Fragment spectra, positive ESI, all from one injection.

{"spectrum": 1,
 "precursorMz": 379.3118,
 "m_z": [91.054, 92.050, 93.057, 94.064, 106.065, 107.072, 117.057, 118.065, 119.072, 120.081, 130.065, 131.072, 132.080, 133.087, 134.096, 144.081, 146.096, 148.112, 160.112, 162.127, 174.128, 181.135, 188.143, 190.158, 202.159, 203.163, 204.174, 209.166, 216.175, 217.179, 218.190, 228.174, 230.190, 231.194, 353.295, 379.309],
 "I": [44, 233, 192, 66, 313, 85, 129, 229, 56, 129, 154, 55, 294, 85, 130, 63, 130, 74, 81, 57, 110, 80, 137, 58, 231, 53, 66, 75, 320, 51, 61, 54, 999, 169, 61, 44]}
Small ions: 130.065 C9H8N+, 118.065 C8H8N+, 106.065 C7H8N+, 92.050 C6H6N+. Commonly read as 130.065 (indole methylene), though other structures fit. Formula candidates: C26H39N2+ (score 0.09, explains 89%). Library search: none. Retention time: 427 s.

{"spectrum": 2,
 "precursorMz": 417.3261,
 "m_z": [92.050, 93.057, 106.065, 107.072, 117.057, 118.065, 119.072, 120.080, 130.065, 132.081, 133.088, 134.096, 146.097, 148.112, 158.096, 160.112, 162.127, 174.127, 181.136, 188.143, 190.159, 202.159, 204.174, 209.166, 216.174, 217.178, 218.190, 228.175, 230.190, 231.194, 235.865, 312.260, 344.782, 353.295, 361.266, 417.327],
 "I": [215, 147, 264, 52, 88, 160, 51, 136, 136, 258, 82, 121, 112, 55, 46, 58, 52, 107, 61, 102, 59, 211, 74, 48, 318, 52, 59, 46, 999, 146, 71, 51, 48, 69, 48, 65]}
Small ions: 130.065 C9H8N+, 118.065 C8H8N+, 106.065 C7H8N+, 92.050 C6H6N+. Formula candidates: C29H41N2+ (score 0.48, explains 92%). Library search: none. Retention time: 429 s.

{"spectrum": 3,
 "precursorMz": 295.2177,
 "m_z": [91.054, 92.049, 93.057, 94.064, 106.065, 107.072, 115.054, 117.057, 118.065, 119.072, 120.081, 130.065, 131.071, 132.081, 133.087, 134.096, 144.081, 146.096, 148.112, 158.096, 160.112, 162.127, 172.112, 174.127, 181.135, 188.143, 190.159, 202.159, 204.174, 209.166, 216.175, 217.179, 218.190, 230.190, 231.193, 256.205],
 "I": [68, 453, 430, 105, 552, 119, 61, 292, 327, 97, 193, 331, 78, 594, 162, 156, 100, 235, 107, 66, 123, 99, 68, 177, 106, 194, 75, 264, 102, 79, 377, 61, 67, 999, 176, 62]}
Small ions: 172.112 C12H14N+, 130.065 C9H8N+, 118.065 C8H8N+, 115.054 C9H7+, 106.065 C7H8N+, 92.049 C6H6N+, 91.054 C7H7+. Commonly read as 130.065 (indole methylene), though other structures fit. Formula candidates: C20H27N2+ (score 0.40, explains 96%). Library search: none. Retention time: 429 s.

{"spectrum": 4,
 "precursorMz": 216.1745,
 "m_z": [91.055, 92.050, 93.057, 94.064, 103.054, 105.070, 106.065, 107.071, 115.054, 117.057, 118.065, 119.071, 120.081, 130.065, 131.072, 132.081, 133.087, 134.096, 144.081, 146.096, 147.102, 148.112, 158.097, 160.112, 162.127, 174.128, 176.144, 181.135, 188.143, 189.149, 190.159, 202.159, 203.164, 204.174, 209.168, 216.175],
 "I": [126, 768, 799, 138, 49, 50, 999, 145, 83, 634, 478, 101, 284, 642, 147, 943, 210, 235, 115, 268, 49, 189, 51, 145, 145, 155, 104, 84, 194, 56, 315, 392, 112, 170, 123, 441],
 "label": ["C7H7+", "C6H6N+", "", "C6H8N+", "C8H7+", "C8H9+", "C7H8N+", "", "C9H7+", "", "C8H8N+ (loss of C7H14)", "", "", "C9H8N+ (loss of C6H14)", "", "", "", "", "", "", "", "", "", "", "", "", "", "", "", "", "", "", "", "", "", ""]}
Ion C15H22N+, likely [M+H]+ of C15H21N; structure open. Retention time: 430 s.

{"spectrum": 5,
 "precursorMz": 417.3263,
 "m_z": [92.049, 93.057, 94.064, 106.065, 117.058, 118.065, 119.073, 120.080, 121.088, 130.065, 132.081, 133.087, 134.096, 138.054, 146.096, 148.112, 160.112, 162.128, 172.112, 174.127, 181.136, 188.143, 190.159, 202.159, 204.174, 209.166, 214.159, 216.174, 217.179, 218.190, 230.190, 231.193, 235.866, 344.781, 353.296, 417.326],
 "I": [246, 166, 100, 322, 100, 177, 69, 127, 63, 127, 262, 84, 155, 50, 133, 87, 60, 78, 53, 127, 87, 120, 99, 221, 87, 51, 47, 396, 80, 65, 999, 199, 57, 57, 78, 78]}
Small ions: 172.112 C12H14N+, 130.065 C9H8N+, 118.065 C8H8N+, 106.065 C7H8N+, 92.049 C6H6N+. Formula candidates: C29H41N2+ (score 0.35, explains 91%). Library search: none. Retention time: 422 s.

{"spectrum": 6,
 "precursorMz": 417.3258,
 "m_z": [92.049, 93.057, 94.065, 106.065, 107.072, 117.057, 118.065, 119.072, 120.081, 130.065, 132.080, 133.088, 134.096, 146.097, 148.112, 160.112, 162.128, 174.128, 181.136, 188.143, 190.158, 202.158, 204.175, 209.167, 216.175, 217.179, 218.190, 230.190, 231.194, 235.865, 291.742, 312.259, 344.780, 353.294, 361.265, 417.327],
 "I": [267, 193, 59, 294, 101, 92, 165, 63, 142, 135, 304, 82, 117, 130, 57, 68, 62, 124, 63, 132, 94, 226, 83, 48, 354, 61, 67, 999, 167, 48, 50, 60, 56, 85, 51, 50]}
Formula candidates: C29H41N2+ (score 0.53, explains 95%). Assuming C29H41N2+: peaks explained: 361.265 C25H33N2+, 353.294 C24H37N2+, 130.065 C9H8N+, 118.065 C8H8N+, 106.065 C7H8N+, 94.065 C6H8N+, 92.049 C6H6N+. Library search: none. Retention time: 423 s.

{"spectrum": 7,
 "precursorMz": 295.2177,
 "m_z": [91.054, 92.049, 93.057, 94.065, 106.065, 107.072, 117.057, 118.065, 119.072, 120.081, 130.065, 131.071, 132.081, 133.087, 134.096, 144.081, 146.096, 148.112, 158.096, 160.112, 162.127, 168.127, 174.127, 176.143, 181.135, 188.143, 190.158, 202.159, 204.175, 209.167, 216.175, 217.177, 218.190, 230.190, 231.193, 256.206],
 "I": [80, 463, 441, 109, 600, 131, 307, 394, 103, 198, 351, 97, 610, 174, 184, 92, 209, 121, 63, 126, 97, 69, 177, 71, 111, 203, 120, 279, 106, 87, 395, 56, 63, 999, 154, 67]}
Small ions: 130.065 C9H8N+, 118.065 C8H8N+, 106.065 C7H8N+, 92.049 C6H6N+, 91.054 C7H7+. Commonly read as 130.065 (indole methylene), though other structures fit. Formula candidates: C20H27N2+ (score 0.45, explains 96%). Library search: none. Retention time: 423 s.

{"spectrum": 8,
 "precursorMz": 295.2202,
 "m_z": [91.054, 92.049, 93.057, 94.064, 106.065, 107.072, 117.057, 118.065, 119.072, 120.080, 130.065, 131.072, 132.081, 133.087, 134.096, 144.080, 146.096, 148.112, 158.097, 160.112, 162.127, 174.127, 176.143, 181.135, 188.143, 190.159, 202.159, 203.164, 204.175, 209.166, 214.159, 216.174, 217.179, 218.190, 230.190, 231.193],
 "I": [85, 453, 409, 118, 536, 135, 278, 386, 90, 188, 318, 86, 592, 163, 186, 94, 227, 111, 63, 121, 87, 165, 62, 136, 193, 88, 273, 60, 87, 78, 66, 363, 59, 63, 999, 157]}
Small ions: 106.065 C7H8N+, 92.049 C6H6N+, 91.054 C7H7+. Formula candidates: C17H31N2S+ (score 0.11, explains 93%). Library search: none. Retention time: 427 s.

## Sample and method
Organism or sample type: Xestospongia (sponge)
Study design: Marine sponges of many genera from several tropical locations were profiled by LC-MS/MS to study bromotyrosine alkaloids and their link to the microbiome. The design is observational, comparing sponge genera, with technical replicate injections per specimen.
Setting: Solomon Islands
Extract: dichloromethane-methanol (1:1)
Method: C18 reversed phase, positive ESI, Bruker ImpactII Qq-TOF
Material: frozen sponge tissue
Dataset: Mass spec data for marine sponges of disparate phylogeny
